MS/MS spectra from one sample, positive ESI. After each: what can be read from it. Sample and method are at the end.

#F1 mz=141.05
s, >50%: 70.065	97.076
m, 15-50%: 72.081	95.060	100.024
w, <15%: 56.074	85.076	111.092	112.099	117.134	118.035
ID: Not annotated. RT = 17.2 min

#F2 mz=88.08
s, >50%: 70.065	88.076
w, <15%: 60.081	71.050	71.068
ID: No annotation. RT = 17.4 min

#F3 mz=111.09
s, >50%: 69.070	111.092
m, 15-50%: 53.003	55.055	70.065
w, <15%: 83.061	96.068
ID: Small ions: 83.061 C4H7N2+, 70.065 C4H8N+, 69.070 C5H9+. RT = 17.1 min

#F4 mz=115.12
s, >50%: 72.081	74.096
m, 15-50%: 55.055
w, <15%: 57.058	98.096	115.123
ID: Unknown. RT = 17.3 min

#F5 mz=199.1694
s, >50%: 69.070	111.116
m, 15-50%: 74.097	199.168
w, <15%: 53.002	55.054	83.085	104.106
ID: Small ions: 111.116 C8H15+, 83.085 C6H11+, 69.070 C5H9+, 55.054 C4H7+. RT = 17.3 min

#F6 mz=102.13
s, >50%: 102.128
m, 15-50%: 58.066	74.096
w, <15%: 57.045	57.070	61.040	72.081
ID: Small ions: 58.066 C3H8N+. RT = 17.3 min

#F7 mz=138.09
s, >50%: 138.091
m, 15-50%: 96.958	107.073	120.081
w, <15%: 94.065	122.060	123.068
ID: Small ions: 122.060 C7H8NO+, 94.065 C6H8N+. RT = 17.3 min

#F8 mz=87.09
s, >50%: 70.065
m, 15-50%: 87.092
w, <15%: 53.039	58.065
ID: No annotation. RT = 17.3 min

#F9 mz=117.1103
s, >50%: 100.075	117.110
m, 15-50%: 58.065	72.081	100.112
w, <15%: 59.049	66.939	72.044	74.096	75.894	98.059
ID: Ion formula probably C6H14NO+. What was isolated is the M+1 isotope of that ion. Confidence 0.73. RT = 17.1 min

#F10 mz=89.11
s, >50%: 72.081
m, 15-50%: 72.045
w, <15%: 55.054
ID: Not annotated. RT = 17.4 min

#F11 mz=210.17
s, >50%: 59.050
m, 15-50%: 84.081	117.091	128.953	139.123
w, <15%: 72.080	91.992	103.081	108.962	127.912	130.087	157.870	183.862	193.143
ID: Small ions: 139.123 C8H15N2+. RT = 17.4 min

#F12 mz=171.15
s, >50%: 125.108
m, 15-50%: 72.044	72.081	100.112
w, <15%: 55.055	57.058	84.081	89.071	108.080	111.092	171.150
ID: Small ions: 125.108 C7H13N2+, 111.092 C6H11N2+, 100.112 C6H14N+, 89.071 C3H9N2O+, 84.081 C5H10N+, 72.081 C4H10N+, 72.044 C3H6NO+, 55.055 C4H7+. RT = 17.1 min

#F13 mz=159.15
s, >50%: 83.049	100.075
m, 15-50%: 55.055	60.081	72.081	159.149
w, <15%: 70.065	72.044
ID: Small ions: 100.075 C5H10NO+, 72.081 C4H10N+, 72.044 C3H6NO+, 70.065 C4H8N+, 60.081 C3H10N+, 55.055 C4H7+. RT = 17.2 min

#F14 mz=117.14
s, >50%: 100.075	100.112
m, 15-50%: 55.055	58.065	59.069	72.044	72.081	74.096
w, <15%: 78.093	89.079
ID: Small ions: 100.112 C6H14N+, 74.096 C4H12N+, 72.081 C4H10N+, 58.065 C3H8N+. RT = 17.2 min

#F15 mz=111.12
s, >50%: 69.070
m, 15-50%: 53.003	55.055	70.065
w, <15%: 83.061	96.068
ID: No confident match or formula. RT = 17.3 min

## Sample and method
Sample origin: Homo sapiens
MS platform: Q Exactive
Study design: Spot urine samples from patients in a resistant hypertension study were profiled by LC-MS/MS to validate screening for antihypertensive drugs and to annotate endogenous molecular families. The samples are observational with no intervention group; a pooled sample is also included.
Method: pHILIC, Q Exactive, positive mode MS/MS
Material: urine
Extract: chloroform/methanol/water (1:3:1)
Smoking: ExSmoker
Clinical group: resistant hypertension patients
Title: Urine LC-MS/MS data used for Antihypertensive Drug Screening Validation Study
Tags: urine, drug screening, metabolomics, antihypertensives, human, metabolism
